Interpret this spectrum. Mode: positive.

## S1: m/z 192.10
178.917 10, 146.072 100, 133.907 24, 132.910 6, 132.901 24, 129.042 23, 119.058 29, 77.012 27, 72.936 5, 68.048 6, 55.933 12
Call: Likely inorganic or metal-containing ion. A better scan would help confirm this. Confidence 0.78. The spectrum may be mixed. Elutes at 288 s.

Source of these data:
Sample origin: Mus musculus
Acquired on: ABI Sciex 5600 TripleTOF
Preparation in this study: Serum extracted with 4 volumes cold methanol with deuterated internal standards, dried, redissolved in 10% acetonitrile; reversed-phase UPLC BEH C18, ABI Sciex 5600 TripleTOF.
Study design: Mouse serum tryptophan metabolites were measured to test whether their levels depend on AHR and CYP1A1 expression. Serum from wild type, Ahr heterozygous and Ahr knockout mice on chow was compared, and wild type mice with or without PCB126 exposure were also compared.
Sample metadata: material: serum; treatment: none (chow diet); genotype: Ahr heterozygous (Ahr+/-); chromatography: Reversed phase; ACQUITY UPLC BEH C18 (100 x 2.1mm,1.7um)
Project: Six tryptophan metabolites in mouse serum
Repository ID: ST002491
